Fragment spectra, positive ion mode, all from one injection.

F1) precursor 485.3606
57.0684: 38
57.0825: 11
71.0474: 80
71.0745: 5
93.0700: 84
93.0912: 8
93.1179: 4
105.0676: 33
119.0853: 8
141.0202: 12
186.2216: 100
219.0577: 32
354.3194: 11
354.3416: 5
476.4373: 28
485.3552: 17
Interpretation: Best ion formula, uncertain: C29H50NaO4+. Another ion of the same compound would help confirm this. RT = 6.3 min

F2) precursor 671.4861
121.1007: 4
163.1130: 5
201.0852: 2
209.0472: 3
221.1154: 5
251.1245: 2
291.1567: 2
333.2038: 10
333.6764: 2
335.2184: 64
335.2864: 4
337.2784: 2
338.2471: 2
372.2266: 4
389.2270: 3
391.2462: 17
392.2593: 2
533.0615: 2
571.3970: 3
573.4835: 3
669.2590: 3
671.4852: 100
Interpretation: Best ion formula, uncertain: C39H68NaO7+. This scan alone may not settle the call. Confidence 0.71. RT = 6.3 min.
Fragment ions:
- 121.1007 C9H13+
- 221.1154 C11H18NaO3+
- 335.2184 C18H32NaO4+
- 389.2270 C21H34NaO5+
- 571.3970 C33H56NaO6+
- 671.4852 C39H68NaO7+ (precursor)
Chance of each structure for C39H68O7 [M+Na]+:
- 0.16 Uvaricin, CCCCCCCCCCC(OC(C)=O)C1CCC(C2CCC(C(O)CCCCCCCCCCCCC3=CC(C)OC3=O)O2)O1
- 0.03 CCCCCCCCCCCCC(OC(C)=O)C1CCC(C(CCCCCCCCCCCCC2=CC(C)OC2=O)OC(C)=O)O1
- 0.03 CCCCCCCCCCC(OC(C)=O)C1CCC(C2CCC(C(O)CCCCCCCCCCCCC3C=C(C)OC3=O)O2)O1
- 0.78 none of these

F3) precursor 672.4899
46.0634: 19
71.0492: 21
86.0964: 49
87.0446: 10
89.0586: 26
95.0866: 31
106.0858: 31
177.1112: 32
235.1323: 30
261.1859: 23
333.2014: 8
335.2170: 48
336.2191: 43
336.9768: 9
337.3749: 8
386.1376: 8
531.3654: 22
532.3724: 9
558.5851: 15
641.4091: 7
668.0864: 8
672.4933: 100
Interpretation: By mass alone: 106.0858 C4H12NO2+, 89.0586 C4H9O2+, 87.0446 C4H7O2+, 86.0964 C5H12N+, 71.0492 C4H7O+. Possible markers: 89.0586 (polyethylene glycol unit), 86.0964 (leucine or isoleucine immonium). RT = 6.4 min

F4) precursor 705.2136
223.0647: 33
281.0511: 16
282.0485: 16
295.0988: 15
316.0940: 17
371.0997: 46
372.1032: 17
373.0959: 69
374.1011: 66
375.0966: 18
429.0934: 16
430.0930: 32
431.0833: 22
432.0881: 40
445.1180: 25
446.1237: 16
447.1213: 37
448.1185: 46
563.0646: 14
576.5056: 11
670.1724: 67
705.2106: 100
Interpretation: Likely siloxane background ion. This scan alone may not settle the call. Confidence 0.93. RT = 6.5 min

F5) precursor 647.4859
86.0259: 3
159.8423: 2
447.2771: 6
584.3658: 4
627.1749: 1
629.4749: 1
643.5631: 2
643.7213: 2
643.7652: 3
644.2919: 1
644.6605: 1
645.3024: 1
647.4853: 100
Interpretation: Best ion formula, uncertain: C37H68NaO7+. This scan alone may not settle the call. RT = 6.6 min

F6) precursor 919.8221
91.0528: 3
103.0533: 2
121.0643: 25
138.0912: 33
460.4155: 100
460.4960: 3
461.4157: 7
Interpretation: Best ion formula, uncertain: C60H107N2O4+. Confidence 0.87. RT = 6.6 min.
Fragment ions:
- 121.0643 C8H9O+
- 138.0912 C8H12NO+
- 460.4155 C30H54NO2+
- 461.4157 C34H53+

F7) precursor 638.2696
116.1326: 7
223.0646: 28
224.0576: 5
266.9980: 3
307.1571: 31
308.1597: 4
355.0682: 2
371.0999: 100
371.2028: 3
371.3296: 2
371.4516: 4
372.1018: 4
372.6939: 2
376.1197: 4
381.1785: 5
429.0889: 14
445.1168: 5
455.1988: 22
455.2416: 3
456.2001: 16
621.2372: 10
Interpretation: Likely siloxane background ion. This scan alone may not settle the call. Confidence 0.93. RT = 6.7 min

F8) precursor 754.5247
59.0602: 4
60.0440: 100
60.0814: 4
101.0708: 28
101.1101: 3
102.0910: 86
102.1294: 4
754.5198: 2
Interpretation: By mass alone: 101.0708 C4H9N2O+, 60.0440 C2H6NO+. RT = 6.7 min

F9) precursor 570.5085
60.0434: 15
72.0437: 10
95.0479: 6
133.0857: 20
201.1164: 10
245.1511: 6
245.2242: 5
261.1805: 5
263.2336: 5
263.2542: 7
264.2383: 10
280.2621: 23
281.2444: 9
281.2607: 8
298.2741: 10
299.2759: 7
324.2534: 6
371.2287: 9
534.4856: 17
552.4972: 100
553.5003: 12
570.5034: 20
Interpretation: A weak lead: Cer 34:1;O4, C34H67NO5, [M+H]+. This scan alone may not settle the call. Confidence 0.54. RT = 6.7 min.
Fragment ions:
- 60.0434 C2H6NO+
- 72.0437 C3H6NO+
- 280.2621 C18H34NO+
- 298.2741 C18H36NO2+
- 534.4856 C34H64NO3+
- 552.4972 C34H66NO4+
- 570.5034 C34H68NO5+ (precursor)

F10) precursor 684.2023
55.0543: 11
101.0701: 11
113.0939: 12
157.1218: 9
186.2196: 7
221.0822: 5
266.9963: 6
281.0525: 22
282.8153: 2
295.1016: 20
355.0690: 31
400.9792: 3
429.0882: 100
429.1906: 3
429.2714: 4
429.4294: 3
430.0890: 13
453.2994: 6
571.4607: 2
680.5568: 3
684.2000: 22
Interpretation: By mass alone: 101.0701 C4H9N2O+, 55.0543 C4H7+. RT = 6.7 min

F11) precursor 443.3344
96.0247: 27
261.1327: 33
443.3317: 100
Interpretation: Composition C23H48NaO6+; not identified further. This scan alone may not settle the call. RT = 6.7 min

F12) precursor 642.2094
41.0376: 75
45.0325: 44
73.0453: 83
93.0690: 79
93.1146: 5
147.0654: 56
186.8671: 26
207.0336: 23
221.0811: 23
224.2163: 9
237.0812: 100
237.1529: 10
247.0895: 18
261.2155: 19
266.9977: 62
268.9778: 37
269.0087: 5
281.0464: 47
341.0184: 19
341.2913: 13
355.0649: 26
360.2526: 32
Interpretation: Likely siloxane background ion. This scan alone may not settle the call. Confidence 0.93. RT = 6.8 min

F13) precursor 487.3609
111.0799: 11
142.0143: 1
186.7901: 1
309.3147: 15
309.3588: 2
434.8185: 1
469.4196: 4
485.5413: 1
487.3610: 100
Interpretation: Tentatively CCCCCCCCCCCCCOCCOCCOCCOCCOCCOCCO or a related isomer (C25H52O7, [M+Na]+). This scan alone may not settle the call. Confidence 0.50. RT = 6.9 min.
Fragment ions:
- 111.0799 C7H11O+
- 309.3147 C21H41O+
- 487.3610 C25H52NaO7+ (precursor)
Chance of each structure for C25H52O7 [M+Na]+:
- 0.50 CCCCCCCCCCCCCOCCOCCOCCOCCOCCOCCO
- 0.03 CC(C)CCCCCCCCCCOCCOCCOCCOCCOCCOCCO
- 0.47 none of these

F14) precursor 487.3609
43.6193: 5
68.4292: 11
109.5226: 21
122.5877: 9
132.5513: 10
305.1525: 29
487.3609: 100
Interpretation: Best ion formula, uncertain: C25H52NaO7+. This scan alone may not settle the call. RT = 6.9 min

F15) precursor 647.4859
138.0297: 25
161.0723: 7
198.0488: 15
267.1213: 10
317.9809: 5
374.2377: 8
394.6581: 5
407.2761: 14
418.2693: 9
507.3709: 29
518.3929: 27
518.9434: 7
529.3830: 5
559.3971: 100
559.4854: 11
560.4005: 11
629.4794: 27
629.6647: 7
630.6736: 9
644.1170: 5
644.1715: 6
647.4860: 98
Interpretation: Likely formula C37H68O7 ([M+Na]+, ion C37H68NaO7+). Another ion of the same compound would help confirm this. Confidence 0.77. RT = 6.9 min.
Fragment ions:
- 267.1213 C14H19O5+
- 529.3830 C31H54NaO5+
- 559.3971 C32H56NaO6+
- 647.4860 C37H68NaO7+ (precursor)

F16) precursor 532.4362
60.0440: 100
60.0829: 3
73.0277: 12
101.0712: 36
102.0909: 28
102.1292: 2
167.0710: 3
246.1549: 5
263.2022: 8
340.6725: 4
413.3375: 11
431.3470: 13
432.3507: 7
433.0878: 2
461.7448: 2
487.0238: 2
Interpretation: By mass alone: 101.0712 C4H9N2O+, 73.0277 C3H5O2+, 60.0440 C2H6NO+. RT = 7.0 min

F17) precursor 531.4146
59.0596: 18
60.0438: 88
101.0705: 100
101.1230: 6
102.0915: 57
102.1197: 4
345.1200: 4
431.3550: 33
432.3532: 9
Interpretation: Formula candidates: C32H55N2O4+ 0.55. Under C32H55N2O4+: main product ions: 102.0915 C5H12NO+, 101.0705 C4H9N2O+, 60.0438 C2H6NO+, 59.0596 C2H7N2+. RT = 7.0 min

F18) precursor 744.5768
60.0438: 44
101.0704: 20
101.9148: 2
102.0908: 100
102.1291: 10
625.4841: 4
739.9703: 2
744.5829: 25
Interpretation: By mass alone: 101.0704 C4H9N2O+, 60.0438 C2H6NO+. RT = 7.0 min

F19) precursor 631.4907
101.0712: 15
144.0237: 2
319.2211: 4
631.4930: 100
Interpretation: Best ion formula, uncertain: C37H68NaO6+. This scan alone may not settle the call. RT = 7.1 min

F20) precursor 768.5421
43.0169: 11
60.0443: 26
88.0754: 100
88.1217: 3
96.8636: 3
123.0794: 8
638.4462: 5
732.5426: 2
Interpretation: By mass alone: 88.0754 C4H10NO+, 60.0443 C2H6NO+, 43.0169 C2H3O+. RT = 7.1 min

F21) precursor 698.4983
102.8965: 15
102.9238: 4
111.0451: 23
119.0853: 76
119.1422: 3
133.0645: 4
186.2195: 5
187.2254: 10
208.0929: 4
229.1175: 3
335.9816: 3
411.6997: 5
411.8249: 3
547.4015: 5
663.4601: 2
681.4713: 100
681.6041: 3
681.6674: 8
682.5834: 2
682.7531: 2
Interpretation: Best ion formula, uncertain: C42H68NO7+. This scan alone may not settle the call. Confidence 0.71. RT = 7.1 min.
Fragment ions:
- 119.0853 C9H11+
- 133.0645 C9H9O+
- 681.4713 C42H65O7+
Chance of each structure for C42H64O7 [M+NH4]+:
- 0.21 CCCCCCCCCCCCCCCCCC(=O)OCC(O)C1OC(c2ccc(C)c(C)c2)OC2COC(c3ccc(C)c(C)c3)OC21
- 0.79 none of these

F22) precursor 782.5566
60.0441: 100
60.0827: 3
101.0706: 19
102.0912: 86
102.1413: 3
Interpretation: By mass alone: 102.0912 C5H12NO+, 101.0706 C4H9N2O+, 60.0441 C2H6NO+. RT = 7.1 min

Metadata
Organism or sample type: Thapsia garganica
Preparation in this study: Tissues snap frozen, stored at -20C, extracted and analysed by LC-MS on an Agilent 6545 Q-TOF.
Data set: Thapsia Chemical Defense
Keywords: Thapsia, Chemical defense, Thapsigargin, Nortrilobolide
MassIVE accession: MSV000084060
